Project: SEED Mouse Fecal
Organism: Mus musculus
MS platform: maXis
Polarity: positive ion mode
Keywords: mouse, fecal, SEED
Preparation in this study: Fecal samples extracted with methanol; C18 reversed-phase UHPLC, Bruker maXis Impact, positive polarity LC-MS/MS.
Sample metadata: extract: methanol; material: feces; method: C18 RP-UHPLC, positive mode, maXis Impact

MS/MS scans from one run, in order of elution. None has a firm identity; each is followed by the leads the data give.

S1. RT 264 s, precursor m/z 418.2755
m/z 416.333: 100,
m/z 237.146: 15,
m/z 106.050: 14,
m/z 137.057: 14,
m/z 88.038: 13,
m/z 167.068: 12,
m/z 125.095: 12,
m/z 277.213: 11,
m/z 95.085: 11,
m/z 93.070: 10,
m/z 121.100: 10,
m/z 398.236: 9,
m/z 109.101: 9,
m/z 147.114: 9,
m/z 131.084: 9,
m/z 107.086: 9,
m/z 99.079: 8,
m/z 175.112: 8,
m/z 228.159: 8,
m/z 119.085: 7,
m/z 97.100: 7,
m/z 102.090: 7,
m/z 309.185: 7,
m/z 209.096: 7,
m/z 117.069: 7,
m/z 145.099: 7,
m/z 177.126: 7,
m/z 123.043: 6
Small ions: 119.085 C9H11+, 117.069 C9H9+, 109.101 C8H13+, 106.050 C3H8NO3+, 97.100 C7H13+, 95.085 C7H11+, 93.070 C7H9+, 88.038 C3H6NO2+.

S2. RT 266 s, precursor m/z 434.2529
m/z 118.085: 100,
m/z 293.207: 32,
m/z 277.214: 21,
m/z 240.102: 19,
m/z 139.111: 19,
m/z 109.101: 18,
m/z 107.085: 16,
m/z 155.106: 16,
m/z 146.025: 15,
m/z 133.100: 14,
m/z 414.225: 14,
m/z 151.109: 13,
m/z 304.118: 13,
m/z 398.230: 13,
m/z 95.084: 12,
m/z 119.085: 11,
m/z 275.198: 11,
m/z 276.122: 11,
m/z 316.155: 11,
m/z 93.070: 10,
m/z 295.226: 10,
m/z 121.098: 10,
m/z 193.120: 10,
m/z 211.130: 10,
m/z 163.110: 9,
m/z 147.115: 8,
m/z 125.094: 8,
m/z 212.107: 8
Precursor loses 2 H2O to 398.230. Small ions: 147.115 C11H15+, 133.100 C10H13+, 119.085 C9H11+, 118.085 C5H12NO2+, 109.101 C8H13+, 107.085 C8H11+, 93.070 C7H9+.

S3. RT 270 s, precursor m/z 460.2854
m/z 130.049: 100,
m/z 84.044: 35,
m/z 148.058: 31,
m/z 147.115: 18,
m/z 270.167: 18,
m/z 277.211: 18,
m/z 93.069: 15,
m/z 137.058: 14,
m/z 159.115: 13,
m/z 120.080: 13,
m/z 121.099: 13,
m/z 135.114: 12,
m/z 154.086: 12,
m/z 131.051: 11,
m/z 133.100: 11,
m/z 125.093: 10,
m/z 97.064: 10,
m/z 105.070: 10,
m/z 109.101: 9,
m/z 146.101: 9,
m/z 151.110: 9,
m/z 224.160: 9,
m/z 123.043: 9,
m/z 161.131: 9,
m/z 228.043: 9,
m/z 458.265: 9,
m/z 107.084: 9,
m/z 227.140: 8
Small ions: 154.086 C8H12NO2+, 133.100 C10H13+, 130.049 C5H8NO3+, 120.080 C8H10N+, 109.101 C8H13+, 105.070 C8H9+, 93.069 C7H9+, 84.044 C4H6NO+. Possible markers: 84.044 (glutamate or glutamine fragment).
